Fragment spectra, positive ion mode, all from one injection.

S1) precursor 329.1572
above 40% of base peak: 98.984
10-40%: 123.041 [C5H8NaO2+], 137.057 [C6H10NaO2+], 183.062 [C7H12NaO4+]
below 10%: 80.023, 93.070, 95.046 [C4H8NaO+], 95.085 [C7H11+], 97.064 [C6H9O+], 107.085 [C8H11+], 109.101, 111.080 [C7H11O+], 113.060, 121.101 [C9H13+], 123.080 [C8H11O+], 125.021 [C4H6NaO3+], 165.052, 181.084 [C8H14NaO3+], 197.078 [C8H14NaO4+], 255.120 [C11H20NaO5+ (loss of C3H6O2)]
Annotation?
Tentative composition C14H26NaO7+. The call may need more than this one scan. Eluted at 744 s. CE 35.

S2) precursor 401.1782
above 40% of base peak: 123.041 [C5H8NaO2+], 137.057 [C6H10NaO2+]
10-40%: 97.065 [C6H9O+], 111.080 [C7H11O+], 119.049 [C8H7O+], 121.062 [C6H10NaO+], 123.080 [C8H11O+], 164.080, 165.052 [C7H10NaO3+], 181.084 [C8H14NaO3+], 197.078 [C8H14NaO4+], 211.094 [C9H16NaO4+]
below 10%: 95.085 [C7H11+], 107.085 [C8H11+], 113.060 [C6H9O2+], 115.075 [C6H11O2+], 139.075 [C8H11O2+], 179.067 [C8H12NaO3+], 183.063 [C7H12NaO4+], 195.099 [C9H16NaO3+], 269.135 [C12H22NaO5+], 271.115 [C11H20NaO6+]
Best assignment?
Tentative composition C17H30NaO9+. Eluted at 745 s. CE 35.

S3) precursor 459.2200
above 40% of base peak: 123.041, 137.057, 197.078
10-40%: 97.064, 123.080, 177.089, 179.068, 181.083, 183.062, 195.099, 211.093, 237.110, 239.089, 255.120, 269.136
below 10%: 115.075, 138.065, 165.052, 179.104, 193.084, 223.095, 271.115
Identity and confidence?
Likely magnesium adduct ion: MgC16H38N3O8Cl+. Eluted at 746 s. CE 35.

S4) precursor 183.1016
above 40% of base peak: 43.018 [C2H3O+], 95.085 [C7H11+ (loss of C3H4O3)], 113.963, 123.080 [C8H11O+ (loss of C2H4O2)]
10-40%: 81.070 [C6H9+], 83.085 [C6H11+], 100.957, 109.064 [C7H9O+ (loss of C3H6O2)], 109.101 [C8H13+ (loss of C2H2O3)], 118.967, 119.085 [C9H11+ (loss of CH2O2 + H2O)], 123.117, 137.096 [C9H13O+ (loss of CH2O2)], 141.958, 141.983
below 10%: 57.033 [C3H5O+], 69.070 [C5H9+], 71.049 [C4H7O+], 97.969, 125.059 [C7H9O2+ (loss of C3H6O)], 165.091 [C10H13O2+ (loss of H2O)], 183.101 [C10H15O3+ precursor]
Best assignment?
Ion C10H15O3+, likely [M+H]+ of C10H14O3; structure open. Eluted at 747 s. CE 20.

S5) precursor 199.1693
above 40% of base peak: 43.018 [C2H3O+], 81.070 [C6H9+], 96.961, 114.971
10-40%: 57.033 [C3H5O+], 57.070 [C4H9+], 67.054 [C5H7+], 69.070 [C5H9+], 71.049 [C4H7O+], 74.096, 75.026, 83.085 [C6H11+], 85.065 [C5H9O+], 93.036, 93.070 [C7H9+], 95.085 [C7H11+], 99.080 [C6H11O+], 107.085 [C8H11+ (loss of C4H12O2)], 121.101 [C9H13+ (loss of C3H10O2)], 123.080, 123.116 [C9H15+ (loss of C3H8O2)], 199.169 [C12H23O2+ precursor]
Identity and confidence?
Ion C12H23O2+, likely [M+H]+ of C12H22O2; structure open. Eluted at 748 s. CE 20.

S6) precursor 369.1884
above 40% of base peak: 123.041 [C5H8NaO2+], 123.080 [C8H11O+], 177.088 [C9H14NaO2+], 179.104 [C9H16NaO2+], 181.083 [C8H14NaO3+], 183.063 [C7H12NaO4+], 209.078 [C9H14NaO4+], 223.094 [C10H16NaO4+], 237.109 [C11H18NaO4+]
10-40%: 95.046 [C4H8NaO+], 95.085 [C7H11+], 97.064 [C6H9O+], 99.044 [C5H7O2+], 107.085 [C8H11+], 109.065 [C7H9O+], 111.080 [C7H11O+], 121.101 [C9H13+], 125.021 [C4H6NaO3+], 137.057 [C6H10NaO2+], 138.065, 165.052 [C7H10NaO3+], 197.078 [C8H14NaO4+]
Which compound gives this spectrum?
Ion C17H30NaO7+, likely [M+Na]+ of C17H30O7; structure open. This scan alone may not settle the call. Eluted at 749 s. CE 35.

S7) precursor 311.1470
above 40% of base peak: 81.070 [C6H9+], 95.049 [C6H7O+], 95.085 [C7H11+], 109.101 [C8H13+], 111.044 [C6H7O2+], 121.101 [C9H13+], 123.080 [C8H11O+]
10-40%: 55.054 [C4H7+], 67.054 [C5H7+], 69.070 [C5H9+], 83.085 [C6H11+], 93.070 [C7H9+], 97.064 [C6H9O+], 99.044 [C5H7O2+], 107.085 [C8H11+], 109.064 [C7H9O+], 111.080 [C7H11O+], 113.059 [C6H9O2+], 119.085 [C9H11+], 125.096 [C8H13O+], 127.075 [C7H11O2+], 133.101 [C10H13+]
Annotation?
Tentative composition C14H24NaO6+. The call may need more than this one scan. The spectrum may be mixed. Eluted at 752 s. CE 35.

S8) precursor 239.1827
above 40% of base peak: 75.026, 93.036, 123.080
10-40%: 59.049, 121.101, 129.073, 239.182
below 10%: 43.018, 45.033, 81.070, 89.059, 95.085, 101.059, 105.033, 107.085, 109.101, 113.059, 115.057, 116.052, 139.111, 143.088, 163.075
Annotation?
Small ions: 121.101 C9H13+, 109.101 C8H13+, 95.085 C7H11+, 81.070 C6H9+. The spectrum may be mixed. Eluted at 752 s. CE 20.

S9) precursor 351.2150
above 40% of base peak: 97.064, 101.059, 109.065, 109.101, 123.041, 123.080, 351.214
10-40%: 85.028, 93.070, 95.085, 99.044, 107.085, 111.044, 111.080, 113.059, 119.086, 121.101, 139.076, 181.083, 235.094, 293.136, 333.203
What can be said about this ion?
Tentative formulas, best first: C18H32NaO5+, score 0.17. Precursor loses H2O to 333.203. Small ions: 123.080 C8H11O+, 121.101 C9H13+, 119.086 C9H11+, 113.059 C6H9O2+, 111.080 C7H11O+, 111.044 C6H7O2+, 109.101 C8H13+, 109.065 C7H9O+, 107.085 C8H11+, 101.059 C5H9O2+, 99.044 C5H7O2+, 97.064 C6H9O+, 95.085 C7H11+, 93.070 C7H9+, 85.028 C4H5O2+. Eluted at 752 s. CE 35.

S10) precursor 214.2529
above 40% of base peak: 43.054 [C3H7+], 46.065 [C2H8N+], 57.070 [C4H9+]
10-40%: 41.038 [C3H5+], 43.018, 67.054, 71.085 [C5H11+], 90.903, 95.085
below 10%: 55.054 [C4H7+], 69.070 [C5H9+], 72.937, 75.026, 81.070, 85.101 [C6H13+], 90.947, 93.036, 93.070, 94.036, 109.101, 131.929, 214.253 [C14H32N+ precursor]
What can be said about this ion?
[M+H]+ of C14H31N; a weak lead is N,N-Dimethyldodecylamine, CCCCCCCCCCCCN(C)C or something close to it. Eluted at 753 s. CE 45.
Ranked candidates for C14H31N [M+H]+: N,N-Dimethyldodecylamine, CCCCCCCCCCCCN(C)C, p=0.64; other, p=0.36

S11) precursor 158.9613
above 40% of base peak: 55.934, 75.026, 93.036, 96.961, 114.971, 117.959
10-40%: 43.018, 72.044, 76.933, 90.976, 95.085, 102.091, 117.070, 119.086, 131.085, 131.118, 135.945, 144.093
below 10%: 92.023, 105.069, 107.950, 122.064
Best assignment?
Likely iron adduct ion: FeC3H5NO3+. This scan alone may not settle the call. Eluted at 754 s. CE 20.

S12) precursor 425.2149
above 40% of base peak: 97.064 [C6H9O+], 123.041 [C5H8NaO2+], 123.080 [C8H11O+], 181.083 [C8H14NaO3+], 237.110 [C11H18NaO4+], 253.141 [C12H22NaO4+]
10-40%: 59.049 [C3H7O+], 99.044 [C5H7O2+], 109.065 [C7H9O+], 111.080 [C7H11O+], 121.101 [C9H13+], 137.057 [C6H10NaO2+], 177.089 [C9H14NaO2+], 179.068 [C8H12NaO3+], 179.105 [C9H16NaO2+], 193.083 [C9H14NaO3+], 195.099 [C9H16NaO3+], 197.078 [C8H14NaO4+], 209.078 [C9H14NaO4+], 223.094 [C10H16NaO4+], 235.130 [C12H20NaO3+], 425.215 [C20H34NaO8+ precursor]
Which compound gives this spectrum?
Tentative composition C20H34NaO8+. Eluted at 755 s. CE 35.

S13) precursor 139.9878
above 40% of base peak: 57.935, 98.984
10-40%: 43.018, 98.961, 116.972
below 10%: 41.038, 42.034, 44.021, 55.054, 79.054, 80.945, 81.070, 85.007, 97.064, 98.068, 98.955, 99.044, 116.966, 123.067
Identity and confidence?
Reads as inorganic or metal-containing ion. This scan alone may not settle the call. Eluted at 757 s. CE 35.

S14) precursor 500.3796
above 40% of base peak: 59.049 [C3H7O+]
10-40%: 117.091 [C6H13O2+], 123.041
below 10%: 115.075 [C6H11O2+], 123.080, 137.057, 175.133 [C9H19O3+], 177.088, 181.083, 183.063, 195.099, 197.078, 235.130, 255.120, 295.151
Identity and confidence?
Likely PPG (8), CC(O)COC(C)COC(C)COC(C)COC(C)COC(C)COC(C)COC(C)CO (C24H50O9, [M+NH4]+). Likely class: Organooxygen compounds. Eluted at 761 s. CE 35.
Ranked candidates for C24H50O9 [M+NH4]+: PPG (8), CC(O)COC(C)COC(C)COC(C)COC(C)COC(C)COC(C)COC(C)CO, p=0.86; other, p=0.14

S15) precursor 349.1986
above 40% of base peak: 123.080 [C8H11O+], 349.198 [C18H30NaO5+ precursor]
10-40%: 53.898, 55.054 [C4H7+], 81.070 [C6H9+], 95.085 [C7H11+], 97.065 [C6H9O+], 99.044 [C5H7O2+], 109.065 [C7H9O+], 109.101 [C8H13+], 111.044 [C6H7O2+], 119.086 [C9H11+], 121.100 [C9H13+], 173.010, 174.143, 242.786
below 10%: 80.947
Identity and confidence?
Tentative composition C18H30NaO5+. The call may need more than this one scan. Eluted at 763 s. CE 35.

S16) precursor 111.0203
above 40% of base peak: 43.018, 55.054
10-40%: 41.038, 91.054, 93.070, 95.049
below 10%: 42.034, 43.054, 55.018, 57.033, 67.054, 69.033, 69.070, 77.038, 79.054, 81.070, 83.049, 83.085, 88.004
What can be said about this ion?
Small ions: 55.018 C3H3O+, 43.018 C2H3O+. Eluted at 765 s. CE 35.

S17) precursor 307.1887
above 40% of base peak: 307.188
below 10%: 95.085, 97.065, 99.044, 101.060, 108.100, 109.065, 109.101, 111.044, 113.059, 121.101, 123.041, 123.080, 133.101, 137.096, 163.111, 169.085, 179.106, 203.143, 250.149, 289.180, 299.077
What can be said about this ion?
Tentative formulas, best first: C16H28NaO4+, score 0.18. Small ions: 169.085 C9H13O3+, 163.111 C11H15O+, 137.096 C9H13O+, 133.101 C10H13+, 123.080 C8H11O+, 121.101 C9H13+, 113.059 C6H9O2+, 111.044 C6H7O2+, 109.101 C8H13+, 109.065 C7H9O+, 101.060 C5H9O2+, 99.044 C5H7O2+, 97.065 C6H9O+, 95.085 C7H11+. Eluted at 768 s. CE 20.

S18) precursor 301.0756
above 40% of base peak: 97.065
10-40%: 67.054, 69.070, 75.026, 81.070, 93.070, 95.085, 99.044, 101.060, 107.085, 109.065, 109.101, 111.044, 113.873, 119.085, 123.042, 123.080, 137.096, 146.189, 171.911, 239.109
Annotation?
The ion is C18H15NaOP+. Another ion of the same compound would help confirm this. Eluted at 768 s. CE 35.

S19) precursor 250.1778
above 40% of base peak: 67.054 [C5H7+], 79.054 [C6H7+], 81.070 [C6H9+], 83.085 [C6H11+], 93.070 [C7H9+], 95.085 [C7H11+], 97.065 [C6H9O+], 107.085 [C8H11+], 109.065 [C7H9O+], 109.101 [C8H13+], 123.080 [C8H11O+]
10-40%: 57.033 [C3H5O+], 57.070 [C4H9+], 69.070 [C5H9+], 105.070 [C8H9+], 111.080 [C7H11O+], 119.085 [C9H11+], 121.101 [C9H13+], 124.084, 133.101 [C10H13+], 177.036, 188.795
Identity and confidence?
Ion C13H25NNaO2+, likely [M+Na]+ of C13H25NO2; structure open. Another ion of the same compound would help confirm this. Eluted at 769 s. CE 35.

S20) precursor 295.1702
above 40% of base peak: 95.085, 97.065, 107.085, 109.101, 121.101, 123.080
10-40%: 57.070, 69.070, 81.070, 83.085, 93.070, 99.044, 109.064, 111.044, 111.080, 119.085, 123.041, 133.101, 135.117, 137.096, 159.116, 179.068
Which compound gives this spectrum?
Small ions: 159.116 C12H15+, 137.096 C9H13O+, 135.117 C10H15+, 133.101 C10H13+, 123.080 C8H11O+, 121.101 C9H13+, 119.085 C9H11+, 111.080 C7H11O+, 111.044 C6H7O2+, 109.101 C8H13+, 109.064 C7H9O+, 107.085 C8H11+, 99.044 C5H7O2+, 97.065 C6H9O+, 95.085 C7H11+, 93.070 C7H9+, 83.085 C6H11+, 81.070 C6H9+, 69.070 C5H9+, 57.070 C4H9+. The spectrum may be mixed. Eluted at 770 s. CE 35.

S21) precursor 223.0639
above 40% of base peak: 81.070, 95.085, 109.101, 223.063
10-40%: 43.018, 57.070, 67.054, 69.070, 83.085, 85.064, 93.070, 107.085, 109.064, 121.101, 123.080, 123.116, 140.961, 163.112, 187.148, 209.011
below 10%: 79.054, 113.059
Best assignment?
Small ions: 113.059 C6H9O2+, 109.064 C7H9O+, 107.085 C8H11+, 95.085 C7H11+, 93.070 C7H9+, 85.064 C5H9O+, 83.085 C6H11+, 81.070 C6H9+, 79.054 C6H7+, 69.070 C5H9+, 67.054 C5H7+, 57.070 C4H9+, 43.018 C2H3O+. Eluted at 773 s. CE 20.

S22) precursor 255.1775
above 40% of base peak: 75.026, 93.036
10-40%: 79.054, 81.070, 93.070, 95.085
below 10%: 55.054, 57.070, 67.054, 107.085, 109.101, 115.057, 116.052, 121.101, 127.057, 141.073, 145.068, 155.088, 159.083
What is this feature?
Tentative formulas, best first: C15H27OS+, score 0.82. Under C15H27OS+: assigned ions: 159.083 C8H15OS+, 145.068 C7H13OS+, 141.073 C8H13S+, 121.101 C9H13+, 115.057 C6H11S+, 109.101 C8H13+, 107.085 C8H11+, 95.085 C7H11+, 93.070 C7H9+, 93.036 C3H9OS+, 81.070 C6H9+, 79.054 C6H7+, 75.026 C3H7S+, 67.054 C5H7+, 57.070 C4H9+. Eluted at 773 s. CE 35.

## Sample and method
Species: Homo sapiens
Acquired on: Thermo Orbitrap Fusion Lumos Tribrid
Study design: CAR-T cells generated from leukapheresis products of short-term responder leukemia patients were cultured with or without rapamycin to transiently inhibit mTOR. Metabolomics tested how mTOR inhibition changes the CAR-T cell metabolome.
Sample metadata: health: leukemia, short-term responder to CD19 CAR T therapy; method: reversed-phase positive mode; treatment: rapamycin (mTOR inhibitor); material: CAR-T cells
Study: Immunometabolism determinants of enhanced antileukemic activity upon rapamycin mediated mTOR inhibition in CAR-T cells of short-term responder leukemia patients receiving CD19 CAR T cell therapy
